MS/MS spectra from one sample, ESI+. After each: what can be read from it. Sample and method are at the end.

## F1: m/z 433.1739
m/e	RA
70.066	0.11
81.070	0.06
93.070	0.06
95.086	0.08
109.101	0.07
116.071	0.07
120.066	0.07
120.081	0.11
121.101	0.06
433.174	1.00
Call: Tentatively COc1cc(C=CC(=O)NCCCCNC(=O)C=Cc2ccc(O)cc2)ccc1O (C23H26N2O5, [M+Na]+). Class: Cinnamic acids and derivatives. Another ion of the same compound would help confirm this. Confidence 0.66. Elutes at 3.2 min.
Fragment ions: 433.174 precursor | 120.081 C8H10N+ | 120.066 C4H10NO3+ | 116.071 C5H10NO2+ | 109.101 C8H13+ | 95.086 C7H11+ | 93.070 C7H9+ | 81.070 C6H9+ | 70.066 C4H8N+

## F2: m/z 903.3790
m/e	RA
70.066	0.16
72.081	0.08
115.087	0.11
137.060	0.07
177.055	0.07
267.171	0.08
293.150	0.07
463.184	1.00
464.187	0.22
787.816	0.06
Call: Likely Diferuloyl putrescine, COc1cc(C=CC(=O)NCCCCNC(=O)C=Cc2ccc(O)c(OC)c2)ccc1O (C24H28N2O6, [2M+Na]+). Class: Cinnamic acids and derivatives. Another ion of the same compound would help confirm this. Confidence 0.83. Elutes at 3.3 min.
Fragment ions: 293.150 C15H21N2O4+ from *C(=O)NCCCCNC(=O)C=Cc1ccc(O)c(OC)c1 | 267.171 C14H23N2O3+ | 177.055 C10H9O3+ feruloyl acylium | 137.060 C8H9O2+ | 115.087 C5H11N2O+ | 72.081 C4H10N+ | 70.066 C4H8N+

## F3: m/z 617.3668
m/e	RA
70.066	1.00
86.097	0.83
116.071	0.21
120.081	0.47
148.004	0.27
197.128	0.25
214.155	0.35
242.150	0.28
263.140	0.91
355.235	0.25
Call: Ion C31H49N6O7+, likely [M+H]+ of C31H48N6O7; structure open. Class: Polypeptides. Confidence 0.88. Elutes at 3.2 min.
Fragment ions: 355.235 C17H31N4O4+ | 263.140 C14H19N2O3+ | 242.150 C11H20N3O3+ | 214.155 C10H20N3O2+ | 197.128 C10H17N2O2+ | 120.081 C8H10N+ | 116.071 C5H10NO2+ | 86.097 C5H12N+ | 70.066 C4H8N+

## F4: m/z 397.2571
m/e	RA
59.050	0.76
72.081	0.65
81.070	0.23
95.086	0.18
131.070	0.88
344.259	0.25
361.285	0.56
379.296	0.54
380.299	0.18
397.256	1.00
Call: Low-mass fragments fit 131.070 C6H11O3+, 95.086 C7H11+, 81.070 C6H9+, 72.081 C4H10N+, 59.050 C3H7O+. Elutes at 3.3 min.

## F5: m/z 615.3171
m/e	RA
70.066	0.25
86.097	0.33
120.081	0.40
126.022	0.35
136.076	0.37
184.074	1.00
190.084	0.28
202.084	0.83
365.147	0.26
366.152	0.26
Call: Low-mass fragments fit 136.076 C8H10NO+, 120.081 C8H10N+, 86.097 C5H12N+, 70.066 C4H8N+. Elutes at 3.3 min.

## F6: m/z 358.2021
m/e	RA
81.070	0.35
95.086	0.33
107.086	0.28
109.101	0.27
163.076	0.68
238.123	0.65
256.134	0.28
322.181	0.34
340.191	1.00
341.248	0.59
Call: Composition C21H28NO4+; not identified further. This scan alone may not settle the call. Confidence 0.93. Elutes at 3.4 min.
Fragment ions: 340.191 C21H26NO3+ (H2O lost) | 322.181 C21H24NO2+ (2 H2O lost) | 256.134 C16H18NO2+ | 238.123 C16H16NO+ | 163.076 C10H11O2+ | 109.101 C8H13+ | 107.086 C8H11+ | 95.086 C7H11+ | 81.070 C6H9+

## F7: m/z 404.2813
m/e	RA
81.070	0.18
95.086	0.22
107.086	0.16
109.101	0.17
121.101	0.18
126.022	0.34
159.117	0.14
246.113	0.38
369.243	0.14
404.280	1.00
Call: Best ion formula, uncertain: C24H38NO4+. The call may need more than this one scan. Confidence 0.56. Elutes at 3.3 min.
Fragment ions: 404.280 precursor | 369.243 C24H33O3+ (H2O + NH3 lost) | 246.113 C14H16NO3+ | 159.117 C12H15+ | 109.101 C8H13+ | 107.086 C8H11+ | 95.086 C7H11+ | 81.070 C6H9+

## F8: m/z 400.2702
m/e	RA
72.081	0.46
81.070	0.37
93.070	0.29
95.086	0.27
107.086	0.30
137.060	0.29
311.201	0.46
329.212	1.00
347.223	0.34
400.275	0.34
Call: Best ion formula, uncertain: C21H38NO6+. Confidence 0.68. Elutes at 3.3 min.
Fragment ions: 347.223 C21H31O4+ (2 H2O + NH3 lost) | 329.212 C21H29O3+ (H9NO3 lost) | 311.201 C21H27O2+ (H11NO4 lost) | 137.060 C8H9O2+ | 107.086 C8H11+ | 95.086 C7H11+ | 93.070 C7H9+ | 81.070 C6H9+

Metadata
Sample origin: Mus musculus
Acquired on: Q Exactive
Run details: material: feces; method: C18 positive mode DDA Q Exactive
Data set: Maternal Infant Mouse Antibiotics
Repository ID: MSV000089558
